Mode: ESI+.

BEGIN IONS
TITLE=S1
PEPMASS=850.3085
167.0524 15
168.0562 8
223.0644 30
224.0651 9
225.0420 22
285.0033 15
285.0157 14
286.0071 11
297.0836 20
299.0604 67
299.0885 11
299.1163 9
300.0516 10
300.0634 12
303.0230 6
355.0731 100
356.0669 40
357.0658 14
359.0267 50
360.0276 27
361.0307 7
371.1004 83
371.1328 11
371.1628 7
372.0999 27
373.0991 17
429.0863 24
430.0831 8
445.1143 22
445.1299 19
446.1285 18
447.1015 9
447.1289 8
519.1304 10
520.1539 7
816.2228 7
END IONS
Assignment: Likely siloxane background ion. tR 1003 s.

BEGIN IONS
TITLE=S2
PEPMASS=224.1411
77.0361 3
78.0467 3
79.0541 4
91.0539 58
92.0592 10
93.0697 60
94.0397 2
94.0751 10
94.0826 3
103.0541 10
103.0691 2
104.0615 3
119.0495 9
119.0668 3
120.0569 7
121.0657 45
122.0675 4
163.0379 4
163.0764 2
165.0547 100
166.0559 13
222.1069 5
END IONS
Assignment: Candidate ion formulas, none certain: C11H18N3O2+, score 0.33. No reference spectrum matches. tR 1016 s.

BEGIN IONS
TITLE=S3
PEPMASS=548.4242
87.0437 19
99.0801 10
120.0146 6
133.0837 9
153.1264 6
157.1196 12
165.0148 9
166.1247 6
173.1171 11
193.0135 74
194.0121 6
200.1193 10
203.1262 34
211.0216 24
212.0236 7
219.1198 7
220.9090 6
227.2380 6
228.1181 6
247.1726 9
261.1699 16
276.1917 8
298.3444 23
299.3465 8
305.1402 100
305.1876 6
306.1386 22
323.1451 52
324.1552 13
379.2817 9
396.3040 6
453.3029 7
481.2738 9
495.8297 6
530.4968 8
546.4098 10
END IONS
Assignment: Low-mass fragments fit 166.1247 C10H16NO+, 87.0437 C4H7O2+. No confident formula. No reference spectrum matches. tR 970 s.

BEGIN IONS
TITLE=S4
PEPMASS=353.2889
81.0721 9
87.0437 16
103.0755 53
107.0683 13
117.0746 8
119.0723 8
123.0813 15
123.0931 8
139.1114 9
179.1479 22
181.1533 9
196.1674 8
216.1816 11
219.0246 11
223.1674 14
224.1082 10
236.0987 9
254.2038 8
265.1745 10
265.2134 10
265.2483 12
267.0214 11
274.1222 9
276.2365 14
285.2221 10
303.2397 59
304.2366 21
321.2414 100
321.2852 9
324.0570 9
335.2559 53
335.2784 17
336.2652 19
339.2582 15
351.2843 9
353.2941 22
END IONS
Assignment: Precursor loses H2O to 335.2784, C5H8 to 285.2221. Low-mass fragments fit 123.0931 C7H11N2+, 87.0437 C4H7O2+. No confident formula. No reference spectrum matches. tR 983 s.

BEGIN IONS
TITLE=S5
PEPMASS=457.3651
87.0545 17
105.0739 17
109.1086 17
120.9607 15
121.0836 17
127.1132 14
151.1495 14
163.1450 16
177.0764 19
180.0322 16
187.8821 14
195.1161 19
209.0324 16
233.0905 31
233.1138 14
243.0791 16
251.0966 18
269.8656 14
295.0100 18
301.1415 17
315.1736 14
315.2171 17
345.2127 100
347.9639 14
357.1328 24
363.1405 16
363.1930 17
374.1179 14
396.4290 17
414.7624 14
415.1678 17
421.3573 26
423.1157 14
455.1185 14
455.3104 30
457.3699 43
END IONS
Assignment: Low-mass fragments fit 151.1495 C11H19+, 87.0545 C3H7N2O+. No confident formula. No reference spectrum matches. tR 991 s.

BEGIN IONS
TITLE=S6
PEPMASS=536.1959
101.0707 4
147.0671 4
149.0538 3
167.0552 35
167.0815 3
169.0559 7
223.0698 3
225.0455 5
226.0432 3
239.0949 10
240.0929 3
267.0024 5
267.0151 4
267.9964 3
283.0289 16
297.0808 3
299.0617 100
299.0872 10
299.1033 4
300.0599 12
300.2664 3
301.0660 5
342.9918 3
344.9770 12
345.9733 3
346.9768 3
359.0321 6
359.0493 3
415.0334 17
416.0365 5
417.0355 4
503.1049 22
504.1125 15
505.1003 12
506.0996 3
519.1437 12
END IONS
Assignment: Likely siloxane background ion. This scan alone may not settle the call. tR 963 s.

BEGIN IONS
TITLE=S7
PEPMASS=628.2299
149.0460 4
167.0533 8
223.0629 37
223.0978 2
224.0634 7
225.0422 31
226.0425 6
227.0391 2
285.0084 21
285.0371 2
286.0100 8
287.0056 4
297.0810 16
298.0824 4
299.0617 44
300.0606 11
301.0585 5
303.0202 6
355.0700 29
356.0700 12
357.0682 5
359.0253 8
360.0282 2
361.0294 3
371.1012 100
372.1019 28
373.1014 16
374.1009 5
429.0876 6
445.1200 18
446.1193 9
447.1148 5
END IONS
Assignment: Likely siloxane background ion. tR 978 s.

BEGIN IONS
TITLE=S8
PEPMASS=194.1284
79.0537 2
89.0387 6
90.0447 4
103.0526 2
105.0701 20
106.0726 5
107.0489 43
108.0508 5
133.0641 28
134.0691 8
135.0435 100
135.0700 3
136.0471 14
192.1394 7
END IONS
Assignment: Ion formula probably C10H16N3O+. This scan alone may not settle the call. tR 1013 s.
